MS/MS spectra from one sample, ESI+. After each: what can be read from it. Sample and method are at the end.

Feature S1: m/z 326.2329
strong (>30%): 76.040 [C2H6NO2+] 81.070 [C6H9+] 93.070 [C7H9+] 95.086 [C7H11+] 99.044 [C5H7O2+] 107.086 [C8H11+] 109.101 [C8H13+] 119.086 [C9H11+] 121.101 123.081 125.096 127.112 [C8H15O+ loss of C10H17NO3] 133.101 [C10H13+ loss of C8H19NO4] 135.117 [C10H15+ loss of C8H17NO4] 145.101 [C11H13+ loss of C7H19NO4] 147.117 [C11H15+ loss of C7H17NO4] 149.133 [C11H17+ loss of C7H15NO4] 163.112 [C11H15O+ loss of C7H17NO3] 209.153 [C13H21O2+ loss of C5H11NO2] 215.179 [C16H23+ loss of C2H9NO4] 233.190 [C16H25O+ loss of C2H7NO3] 291.200
medium (5-30%): 79.055 [C6H7+] 83.050 [C5H7O+] 85.065 [C5H9O+] 95.050 [C6H7O+] 97.065 [C6H9O+] 105.070 [C8H9+] 109.065 [C7H9O+] 131.086 [C10H11+ loss of C8H21NO4] 135.081 137.060 [C8H9O2+ loss of C10H23NO2] 151.112 [C10H15O+ loss of C8H17NO3] 155.106 [C9H15O2+ loss of C9H17NO2] 159.117 [C12H15+ loss of C6H17NO4] 173.132 [C13H17+ loss of C5H15NO4]
Result: Tentatively the lipid FA 16:2;O amide of glycine (C18H31NO4, [M+H]+). Eluted at 201 s.

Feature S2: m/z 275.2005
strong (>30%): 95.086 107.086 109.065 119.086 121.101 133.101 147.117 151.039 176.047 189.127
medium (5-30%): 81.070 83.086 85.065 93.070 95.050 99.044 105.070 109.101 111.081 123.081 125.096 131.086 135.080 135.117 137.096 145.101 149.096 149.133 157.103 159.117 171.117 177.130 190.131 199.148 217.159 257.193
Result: Small ions: 171.117 C13H15+, 159.117 C12H15+, 149.133 C11H17+, 149.096 C10H13O+, 147.117 C11H15+, 145.101 C11H13+, 137.096 C9H13O+, 135.117 C10H15+, 133.101 C10H13+, 131.086 C10H11+, 119.086 C9H11+, 111.081 C7H11O+, 109.101 C8H13+, 109.065 C7H9O+, 107.086 C8H11+, 105.070 C8H9+, 99.044 C5H7O2+, 95.086 C7H11+, 95.050 C6H7O+, 93.070 C7H9+, 85.065 C5H9O+, 83.086 C6H11+, 81.070 C6H9+. Eluted at 201 s.

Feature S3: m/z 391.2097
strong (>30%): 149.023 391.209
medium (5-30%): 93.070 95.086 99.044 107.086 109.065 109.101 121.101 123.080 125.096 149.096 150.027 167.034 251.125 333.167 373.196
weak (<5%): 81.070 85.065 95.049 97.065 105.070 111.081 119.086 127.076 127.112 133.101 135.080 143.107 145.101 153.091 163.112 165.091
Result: Small ions: 143.107 C8H15O2+, 127.076 C7H11O2+, 119.086 C9H11+, 109.101 C8H13+, 109.065 C7H9O+, 107.086 C8H11+, 99.044 C5H7O2+, 95.086 C7H11+, 93.070 C7H9+, 81.070 C6H9+. Eluted at 199 s.

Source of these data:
Organism: Homo sapiens
MS platform: Q Exactive
Preparation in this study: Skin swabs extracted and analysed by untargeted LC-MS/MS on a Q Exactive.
Material: skin swab
Data set: MS Person Group 2
Repository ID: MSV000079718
